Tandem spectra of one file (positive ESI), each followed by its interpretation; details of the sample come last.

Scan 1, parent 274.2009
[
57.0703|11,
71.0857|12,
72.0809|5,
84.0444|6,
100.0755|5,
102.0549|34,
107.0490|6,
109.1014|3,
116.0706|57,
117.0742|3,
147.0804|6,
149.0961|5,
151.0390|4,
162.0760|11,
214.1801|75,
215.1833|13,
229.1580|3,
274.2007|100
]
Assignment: Ion C14H28NO4+, likely [M+H]+ of C14H27NO4; structure open. Confidence 0.88. tR 2.8 min.
Peak assignments: 274.2007 C14H28NO4+ (precursor); 214.1801 C12H24NO2+ loss of C2H4O2; 162.0760 C6H12NO4+; 149.0961 C10H13O+; 147.0804 C10H11O+; 116.0706 C5H10NO2+; 109.1014 C8H13+; 107.0490 C7H7O+; 102.0549 C4H8NO2+; 100.0755 C5H10NO+; 84.0444 C4H6NO+; 72.0809 C4H10N+; 71.0857 C5H11+; 57.0703 C4H9+

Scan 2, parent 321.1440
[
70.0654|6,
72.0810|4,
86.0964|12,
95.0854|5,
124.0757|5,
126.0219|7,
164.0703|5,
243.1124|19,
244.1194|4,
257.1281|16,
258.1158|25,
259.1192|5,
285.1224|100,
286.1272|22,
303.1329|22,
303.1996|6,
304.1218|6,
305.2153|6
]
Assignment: Ion C16H21N2O5+, likely [M+H]+ of C16H20N2O5; structure open. Confidence 0.86. tR 2.8 min.
Peak assignments: 303.1329 C16H19N2O4+ loss of H2O; 285.1224 C16H17N2O3+ loss of 2 H2O; 257.1281 C15H17N2O2+ loss of CH2O2 + H2O; 244.1194 C11H18NO5+ loss of C5H3N; 243.1124 C14H15N2O2+ loss of C2H6O3; 164.0703 C9H10NO2+; 124.0757 C7H10NO+; 95.0854 C7H11+; 86.0964 C5H12N+; 72.0810 C4H10N+; 70.0654 C4H8N+

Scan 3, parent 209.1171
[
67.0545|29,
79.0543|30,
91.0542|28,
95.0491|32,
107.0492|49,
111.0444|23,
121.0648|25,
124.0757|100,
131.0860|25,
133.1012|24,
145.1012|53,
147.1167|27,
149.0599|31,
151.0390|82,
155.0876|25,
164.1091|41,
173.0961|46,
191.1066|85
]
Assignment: Ion formula C12H17O3+; adduct and structure open. Confidence 1.00. tR 2.8 min.
Peak assignments: 191.1066 C12H15O2+ loss of H2O; 173.0961 C12H13O+ loss of 2 H2O; 151.0390 C8H7O3+ loss of C4H10; 149.0599 C9H9O2+ loss of C3H8O; 147.1167 C11H15+ loss of CH2O3; 145.1012 C11H13+ loss of CH2O2 + H2O; 133.1012 C10H13+ loss of C2H4O3; 131.0860 C10H11+ loss of C2H6O3; 121.0648 C8H9O+ loss of C4H8O2; 111.0444 C6H7O2+ loss of C6H10O; 107.0492 C7H7O+; 95.0491 C6H7O+; 91.0542 C7H7+; 79.0543 C6H7+; 67.0545 C5H7+

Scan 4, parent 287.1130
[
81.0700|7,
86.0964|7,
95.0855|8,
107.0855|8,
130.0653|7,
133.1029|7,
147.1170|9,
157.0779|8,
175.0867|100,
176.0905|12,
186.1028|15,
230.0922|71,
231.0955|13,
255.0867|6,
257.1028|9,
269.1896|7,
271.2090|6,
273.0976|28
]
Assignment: Best ion formula, uncertain: C14H15N4O3+. Confidence 0.88. tR 2.8 min.
Peak assignments: 273.0976 C13H13N4O3+ loss of CH2; 257.1028 C13H13N4O2+ loss of CH2O; 255.0867 C13H11N4O2+ loss of CH4O; 230.0922 C12H12N3O2+ loss of C2H3NO; 186.1028 C11H12N3+; 175.0867 C10H11N2O+; 147.1170 C11H15+; 130.0653 C9H8N+; 107.0855 C8H11+; 95.0855 C7H11+; 81.0700 C6H9+

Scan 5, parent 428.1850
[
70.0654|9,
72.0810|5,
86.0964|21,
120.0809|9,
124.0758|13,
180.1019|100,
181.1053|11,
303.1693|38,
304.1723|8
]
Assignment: Fragments with one fitting formula: 120.0809 C8H10N+, 86.0964 C5H12N+, 70.0654 C4H8N+. Often a marker: 86.0964 (leucine or isoleucine immonium); isomers are possible. Ranked ion formulas (unconfirmed): C19H30N3O6S+ 0.14. tR 2.8 min.

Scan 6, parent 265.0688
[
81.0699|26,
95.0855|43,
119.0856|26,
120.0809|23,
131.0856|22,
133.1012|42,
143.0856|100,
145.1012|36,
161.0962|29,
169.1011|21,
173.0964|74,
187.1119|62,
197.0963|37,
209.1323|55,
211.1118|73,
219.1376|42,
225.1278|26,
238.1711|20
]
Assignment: Fragments with one fitting formula: 131.0856 C10H11+, 119.0856 C9H11+, 95.0855 C7H11+, 81.0699 C6H9+. tR 2.8 min.

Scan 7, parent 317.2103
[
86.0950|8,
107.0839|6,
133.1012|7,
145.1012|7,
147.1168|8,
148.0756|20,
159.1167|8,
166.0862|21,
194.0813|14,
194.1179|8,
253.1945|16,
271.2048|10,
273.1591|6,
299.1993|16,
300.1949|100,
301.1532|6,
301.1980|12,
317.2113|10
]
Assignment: Ion formula C20H29O3+; adduct and structure open. Some main peaks are unassigned, so the spectrum may be mixed. tR 2.8 min.

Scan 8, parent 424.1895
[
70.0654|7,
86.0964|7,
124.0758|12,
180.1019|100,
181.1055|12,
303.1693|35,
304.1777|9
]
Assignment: Fragments with one fitting formula: 86.0964 C5H12N+, 70.0654 C4H8N+. Ranked ion formulas (unconfirmed): C20H30N3O5S+ 0.13. tR 2.8 min.

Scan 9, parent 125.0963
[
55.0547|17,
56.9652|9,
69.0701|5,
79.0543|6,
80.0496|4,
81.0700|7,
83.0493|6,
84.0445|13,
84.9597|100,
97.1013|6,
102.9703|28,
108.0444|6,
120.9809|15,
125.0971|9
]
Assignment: Ion C8H13O+, likely [M+H]+ of C8H12O; structure open. Some main peaks are unassigned, so the spectrum may be mixed. tR 2.8 min.

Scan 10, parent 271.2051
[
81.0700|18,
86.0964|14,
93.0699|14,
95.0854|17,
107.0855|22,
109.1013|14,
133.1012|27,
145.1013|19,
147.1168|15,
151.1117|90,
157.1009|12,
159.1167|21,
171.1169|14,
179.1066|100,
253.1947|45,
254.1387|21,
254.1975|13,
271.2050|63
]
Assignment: Precursor loses H2O to 253.1947. Fragments with one fitting formula: 171.1169 C13H15+, 159.1167 C12H15+, 157.1009 C12H13+, 147.1168 C11H15+, 145.1013 C11H13+, 133.1012 C10H13+, 109.1013 C8H13+, 107.0855 C8H11+, 95.0854 C7H11+, 93.0699 C7H9+, 81.0700 C6H9+. tR 2.9 min.

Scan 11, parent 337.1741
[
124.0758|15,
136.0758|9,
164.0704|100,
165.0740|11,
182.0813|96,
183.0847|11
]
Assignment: Ion C17H25N2O5+, likely [M+H]+ of C17H24N2O5; structure open. A better scan would help confirm this. Confidence 0.77. tR 2.9 min.
Peak assignments: 182.0813 C9H12NO3+; 164.0704 C9H10NO2+; 136.0758 C8H10NO+; 124.0758 C7H10NO+

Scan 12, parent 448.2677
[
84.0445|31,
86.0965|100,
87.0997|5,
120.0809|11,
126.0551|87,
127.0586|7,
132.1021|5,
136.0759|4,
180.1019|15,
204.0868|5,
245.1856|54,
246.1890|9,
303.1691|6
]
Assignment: Fragments with one fitting formula: 120.0809 C8H10N+, 86.0965 C5H12N+, 84.0445 C4H6NO+. Often a marker: 86.0965 (leucine or isoleucine immonium), 84.0445 (glutamate or glutamine fragment); isomers are possible. tR 2.9 min.

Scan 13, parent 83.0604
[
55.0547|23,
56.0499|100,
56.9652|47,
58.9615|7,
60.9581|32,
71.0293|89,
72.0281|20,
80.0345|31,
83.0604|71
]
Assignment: Ion formula C4H7N2+; adduct and structure open. A better scan would help confirm this. Some main peaks are unassigned, so the spectrum may be mixed. tR 2.9 min.

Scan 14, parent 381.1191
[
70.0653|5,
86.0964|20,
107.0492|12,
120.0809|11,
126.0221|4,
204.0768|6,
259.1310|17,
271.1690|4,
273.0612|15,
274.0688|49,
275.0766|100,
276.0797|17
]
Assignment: Best ion formula, uncertain: C19H17N4O5+. Confidence 0.66. tR 2.9 min.
Peak assignments: 275.0766 C12H11N4O4+; 273.0612 C12H9N4O4+; 204.0768 C10H10N3O2+; 120.0809 C8H10N+; 107.0492 C7H7O+; 70.0653 C4H8N+

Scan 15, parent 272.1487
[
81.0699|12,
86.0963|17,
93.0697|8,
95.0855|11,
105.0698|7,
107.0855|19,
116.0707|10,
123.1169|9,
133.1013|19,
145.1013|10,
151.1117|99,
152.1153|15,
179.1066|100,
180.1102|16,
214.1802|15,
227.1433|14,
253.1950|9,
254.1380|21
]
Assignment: Ion C13H22NO5+, likely [M+H]+ of C13H21NO5; structure open. Class: Carboxylic acids and derivatives. Confidence 0.88. tR 2.9 min.
Peak assignments: 254.1380 C13H20NO4+ loss of H2O; 179.1066 C11H15O2+ loss of C2H7NO3; 151.1117 C10H15O+; 145.1013 C11H13+; 133.1013 C10H13+; 123.1169 C9H15+; 116.0707 C5H10NO2+; 107.0855 C8H11+; 105.0698 C8H9+; 95.0855 C7H11+; 93.0697 C7H9+; 86.0963 C5H12N+; 81.0699 C6H9+

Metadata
Sample origin: Mus musculus
Acquired on: Q-Exactive
Preparation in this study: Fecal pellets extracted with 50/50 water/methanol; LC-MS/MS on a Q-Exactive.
Run details: time: collection 9; latitude and longitude as deposited: 32.84 N, 117.26 W; setting: On counter; medium: high-fat diet; genotype: LDLR knockout; extract: 50/50 water/methanol; cage: 4; dose: 8 weeks; treatment: room air control; material: feces
Dataset: Mouse Fecal Metabolites
